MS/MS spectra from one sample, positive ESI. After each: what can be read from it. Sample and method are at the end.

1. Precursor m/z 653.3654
138.0221, 1%
309.2061, 1%
329.1721, 68% [C18H26NaO4+]
330.1756, 7%
347.1845, 1%
355.1874, 1%
635.3549, 32% [C36H52NaO8+ (H2O lost)]
636.3583, 7%
653.3655, 100% [C36H54NaO9+ precursor]
Best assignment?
Likely formula C36H54O9 ([M+Na]+, ion C36H54NaO9+). (p = 0.74). Retention time: 5.0 min.
Chance of each structure for C36H54O9 [M+Na]+: CCCC(O)CCCCCCCc1cc(O)cc(O)c1C(=O)OC(CCC)CCCCCCCc1cc(O)cc(O)c1C(=O)O 12% | other 88%

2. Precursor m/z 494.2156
301.1414, 1%
345.1670, 100% [C18H26NaO5+]
346.1704, 10%
357.1670, 6% [C19H26NaO5+]
494.2140, 80% [C26H33NNaO7+ precursor]
Best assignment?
Tentative composition C26H33NNaO7+. Another ion of the same compound would help confirm this. (p = 0.80). Retention time: 5.3 min.

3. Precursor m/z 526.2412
69.0700, 1%
81.0700, 2%
83.0856, 1%
93.0700, 1%
95.0855, 2%
107.0854, 1%
109.0649, 1%
109.1012, 1%
120.0444, 2%
121.1010, 1%
137.0597, 2%
150.0552, 2%
172.0369, 3%
198.1129, 1%
234.1237, 1%
329.1733, 1%
331.1884, 1%
359.1829, 45% [C19H28NaO5+]
360.1863, 6%
371.1837, 1%
377.1933, 83% [C19H30NaO6+]
378.1968, 10%
389.1929, 6% [C20H30NaO6+]
484.0410, 1%
485.0502, 4%
485.2888, 1%
508.2234, 2%
526.2407, 100% [C27H37NNaO8+ precursor]
Annotation?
Tentative composition C27H37NNaO8+. (p = 0.59). Retention time: 5.4 min.

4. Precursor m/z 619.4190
71.0492, 12% [C4H7O+]
81.0699, 17% [C6H9+]
93.0700, 12% [C7H9+]
95.0492, 13% [C6H7O+]
95.0856, 14% [C7H11+]
107.0856, 8% [C8H11+]
109.0649, 34% [C7H9O+]
119.0856, 16% [C9H11+]
121.1012, 13%
135.1169, 13% [C10H15+]
137.0598, 77% [C8H9O2+]
137.0960, 8% [C9H13O+]
139.0754, 14% [C8H11O2+]
147.0805, 19% [C10H11O+]
165.0911, 88% [C10H13O2+]
165.1274, 14% [C11H17O+]
183.1017, 55% [C10H15O3+]
273.1850, 14% [C18H25O2+]
275.2006, 9% [C18H27O2+]
291.1956, 37% [C18H27O3+]
293.2112, 100% [C18H29O3+]
294.2147, 15%
309.2061, 74% [C18H29O4+]
310.2097, 10%
319.2269, 27% [C20H31O3+]
431.3158, 11% [C27H43O4+]
583.3990, 10% [C36H55O6+ (2 H2O lost)]
601.4104, 19% [C36H57O7+ (H2O lost)]
Identity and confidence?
Tentative composition C36H59O8+. (p = 0.63). Retention time: 5.4 min.

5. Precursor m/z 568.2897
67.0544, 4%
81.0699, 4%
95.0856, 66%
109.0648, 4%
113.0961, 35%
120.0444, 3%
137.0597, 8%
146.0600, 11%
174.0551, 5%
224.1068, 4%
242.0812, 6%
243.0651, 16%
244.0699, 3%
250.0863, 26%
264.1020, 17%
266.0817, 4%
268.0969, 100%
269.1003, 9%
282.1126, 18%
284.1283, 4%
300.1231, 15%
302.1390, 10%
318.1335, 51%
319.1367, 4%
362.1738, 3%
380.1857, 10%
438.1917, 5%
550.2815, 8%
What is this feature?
Ranked ion formulas (unconfirmed): C32H42NO8+ (94% of fragment height). Under C32H42NO8+: fragment formulas: 550.2815 C32H40NO7+, 438.1917 C25H28NO6+, 380.1857 C23H26NO4+, 318.1335 C17H20NO5+, 302.1390 C17H20NO4+, 300.1231 C17H18NO4+, 282.1126 C17H16NO3+, 268.0969 C16H14NO3+, 266.0817 C16H12NO3+, 264.1020 C17H14NO2+, 250.0863 C16H12NO2+, 243.0651 C14H11O4+, 242.0812 C14H12NO3+, 224.1068 C15H14NO+, 174.0551 C10H8NO2+, 146.0600 C9H8NO+, 137.0597 C8H9O2+, 113.0961 C7H13O+, 95.0856 C7H11+, 67.0544 C5H7+. Retention time: 5.5 min.

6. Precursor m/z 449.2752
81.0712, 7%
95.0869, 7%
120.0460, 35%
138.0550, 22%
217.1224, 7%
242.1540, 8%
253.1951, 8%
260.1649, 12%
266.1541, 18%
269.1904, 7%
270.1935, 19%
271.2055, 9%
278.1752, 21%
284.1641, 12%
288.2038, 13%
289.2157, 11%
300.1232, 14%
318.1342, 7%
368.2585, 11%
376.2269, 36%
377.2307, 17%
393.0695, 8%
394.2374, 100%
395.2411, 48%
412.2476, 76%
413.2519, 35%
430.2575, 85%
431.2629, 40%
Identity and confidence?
Ranked ion formulas (unconfirmed): C23H37N4O5+ (75% of fragment height). By mass alone: 138.0550 C7H8NO2+. Retention time: 5.6 min.

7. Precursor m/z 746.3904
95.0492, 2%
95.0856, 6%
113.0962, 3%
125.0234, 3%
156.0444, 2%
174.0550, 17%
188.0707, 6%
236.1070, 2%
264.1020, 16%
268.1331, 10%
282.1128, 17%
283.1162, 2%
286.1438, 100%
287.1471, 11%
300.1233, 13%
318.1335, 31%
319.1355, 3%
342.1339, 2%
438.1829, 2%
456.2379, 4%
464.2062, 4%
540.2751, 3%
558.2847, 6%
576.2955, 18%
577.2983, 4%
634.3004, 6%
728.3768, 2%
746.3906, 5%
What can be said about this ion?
Ranked ion formulas (unconfirmed): C43H56NO10+ (92% of fragment height). If right, neutral C43H55NO10, [M+H]+. Under C43H56NO10+: fragment formulas: 634.3004 C36H44NO9+, 576.2955 C34H42NO7+, 558.2847 C34H40NO6+, 464.2062 C27H30NO6+, 318.1335 C17H20NO5+, 300.1233 C17H18NO4+, 286.1438 C17H20NO3+, 282.1128 C17H16NO3+, 268.1331 C17H18NO2+, 264.1020 C17H14NO2+, 188.0707 C11H10NO2+, 174.0550 C10H8NO2+, 95.0856 C7H11+. Retention time: 5.6 min.

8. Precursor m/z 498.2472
81.0699, 2%
93.0699, 1%
95.0856, 3%
107.0855, 1%
109.0648, 2%
113.0962, 1%
137.0599, 2%
160.0759, 1%
172.0369, 23% [C8H7NNaO2+]
190.0864, 3%
216.1022, 2%
328.1902, 2%
331.1879, 100% [C18H28NaO4+]
332.1914, 11%
343.1885, 5% [C19H28NaO4+]
349.1984, 66% [C18H30NaO5+]
350.2020, 8%
361.1982, 5% [C19H30NaO5+]
371.2193, 2%
480.2254, 2%
481.0921, 3%
498.2444, 94% [C26H37NNaO7+ precursor]
What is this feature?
Tentative composition C26H37NNaO7+. Another ion of the same compound would help confirm this. (p = 0.69). Retention time: 5.6 min.

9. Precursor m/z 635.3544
60.0447, 8%
67.0544, 1%
81.0700, 2%
93.0699, 1%
95.0857, 2%
107.0858, 1%
109.0650, 2%
121.1014, 1%
137.0598, 4% [C8H9O2+]
253.1951, 2%
280.2634, 2%
291.1956, 1%
293.2116, 3%
298.2741, 2%
307.1911, 2%
309.2067, 3%
316.2846, 12%
317.2883, 3%
329.1723, 100% [C18H26NaO4+]
330.1756, 11%
447.3096, 1%
635.3550, 86% [C36H52NaO8+ precursor]
Which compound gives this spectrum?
Tentative composition C36H52NaO8+. (p = 0.64). Retention time: 5.7 min.

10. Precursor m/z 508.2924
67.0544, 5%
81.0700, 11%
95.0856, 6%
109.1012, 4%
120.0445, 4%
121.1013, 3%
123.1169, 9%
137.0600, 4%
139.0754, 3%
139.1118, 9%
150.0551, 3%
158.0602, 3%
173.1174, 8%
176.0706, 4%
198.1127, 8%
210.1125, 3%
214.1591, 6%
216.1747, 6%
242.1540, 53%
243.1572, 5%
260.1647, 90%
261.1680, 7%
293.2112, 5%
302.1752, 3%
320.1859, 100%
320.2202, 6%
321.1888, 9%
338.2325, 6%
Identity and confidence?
By mass alone: 173.1174 C9H17O3+, 139.1118 C9H15O+, 123.1169 C9H15+, 95.0856 C7H11+, 81.0700 C6H9+. Retention time: 5.7 min.

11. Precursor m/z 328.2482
67.0544, 22% [C5H7+]
69.0700, 13% [C5H9+]
81.0699, 39% [C6H9+]
83.0856, 29% [C6H11+]
93.0699, 21% [C7H9+]
95.0492, 24% [C6H7O+]
95.0856, 33% [C7H11+]
107.0856, 22% [C8H11+]
109.1013, 22% [C8H13+]
111.0805, 17% [C7H11O+]
119.0856, 15% [C9H11+]
121.1012, 28%
127.0576, 19%
133.1012, 19%
135.1168, 17% [C10H15+]
145.1012, 16% [C11H13+]
147.1168, 16% [C11H15+]
149.0961, 14% [C10H13O+]
157.0865, 13% [C8H13O3+]
163.1118, 24% [C11H15O+]
175.0968, 41% [C8H15O4+]
189.1638, 13%
209.1171, 19%
229.1952, 14% [C17H25+ (CH9NO4 lost)]
257.1898, 14% [C18H25O+ (H9NO3 lost)]
275.2007, 68% [C18H27O2+ (2 H2O + NH3 lost)]
293.2124, 100%
311.1991, 28%
Best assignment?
Likely formula C18H30O4 ([M+NH4]+, ion C18H34NO4+). (p = 0.99). Retention time: 5.7 min.

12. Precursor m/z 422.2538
69.0700, 2%
71.0856, 3%
81.0699, 5% [C6H9+]
83.0855, 2%
93.0700, 2%
95.0856, 4%
105.0700, 1%
107.0856, 3%
109.1012, 3%
111.0805, 1%
119.0855, 2%
121.1012, 2%
123.1168, 3%
133.1012, 1%
135.0805, 2%
135.1169, 2%
145.1012, 2%
146.0600, 3%
147.1170, 1%
159.1170, 2%
161.1322, 1%
173.0961, 2%
216.1383, 71% [C14H18NO+]
217.1415, 7%
234.1489, 100% [C14H20NO2+]
235.1521, 11%
267.1743, 2%
405.2795, 2%
Annotation?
Tentative composition C23H36NO6+. (p = 0.57). Retention time: 5.7 min.

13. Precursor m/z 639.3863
81.0700, 1%
95.0855, 1%
137.0599, 1%
150.0650, 1%
244.1066, 1%
245.1159, 1%
280.2635, 1%
313.1774, 18% [C18H26NaO3+]
314.1807, 2%
315.1928, 3% [C18H28NaO3+]
329.1722, 6% [C18H26NaO4+]
330.1754, 2%
331.1878, 25% [C18H28NaO4+]
332.1906, 4%
333.2030, 2% [C18H30NaO4+]
347.1840, 3% [C18H28NaO5+]
469.2932, 1%
620.3636, 1%
621.3754, 19% [C36H54NaO7+ (H2O lost)]
622.3792, 4%
639.3857, 100% [C36H56NaO8+ precursor]
What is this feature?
Tentative composition C36H56NaO8+. (p = 0.89). Retention time: 5.8 min.

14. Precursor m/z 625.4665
60.0447, 53%
67.0544, 13% [C5H7+]
69.0700, 11% [C5H9+]
79.0543, 6% [C6H7+]
81.0699, 22% [C6H9+]
83.0855, 15% [C6H11+]
93.0699, 10% [C7H9+]
95.0855, 23% [C7H11+]
107.0856, 8% [C8H11+]
109.1012, 9% [C8H13+]
111.0805, 8% [C7H11O+]
119.0857, 6% [C9H11+]
121.1012, 11%
123.1169, 6% [C9H15+]
125.0962, 6% [C8H13O+]
135.1169, 8% [C10H15+]
147.1168, 6% [C11H15+]
149.1325, 6% [C11H17+]
159.1017, 11% [C8H15O3+]
161.1324, 7% [C12H17+]
175.0968, 15% [C8H15O4+]
259.2057, 6% [C18H27O+]
277.2162, 44% [C18H29O2+]
280.2633, 8%
282.2791, 15%
295.2266, 23% [C18H31O3+]
300.2898, 18%
318.3001, 100%
Identity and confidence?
Tentative composition C36H65O8+. Another ion of the same compound would help confirm this. (p = 0.72). Retention time: 5.9 min.

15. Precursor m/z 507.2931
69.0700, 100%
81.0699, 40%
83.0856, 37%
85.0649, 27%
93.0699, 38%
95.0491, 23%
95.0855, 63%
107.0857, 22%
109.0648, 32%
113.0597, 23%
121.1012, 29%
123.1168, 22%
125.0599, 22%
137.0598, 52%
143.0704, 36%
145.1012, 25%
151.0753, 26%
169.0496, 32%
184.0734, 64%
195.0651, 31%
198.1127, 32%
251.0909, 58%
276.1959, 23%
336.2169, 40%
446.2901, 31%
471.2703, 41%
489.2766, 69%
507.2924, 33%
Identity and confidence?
By mass alone: 169.0496 C8H9O4+, 145.1012 C11H13+, 143.0704 C7H11O3+, 125.0599 C7H9O2+, 123.1168 C9H15+, 113.0597 C6H9O2+, 109.0648 C7H9O+, 107.0857 C8H11+, 95.0855 C7H11+, 95.0491 C6H7O+, 93.0699 C7H9+, 85.0649 C5H9O+, 83.0856 C6H11+, 81.0699 C6H9+, 69.0700 C5H9+. Retention time: 5.9 min.

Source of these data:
Sample origin: Alternaria
MS platform: Q Exactive
Run details: material: fungal culture extract; time: 3 weeks; method: C18 reverse phase, positive ESI, Q Exactive; extract: ethyl acetate
Title: Chemical and Genetic Fungal Diversity
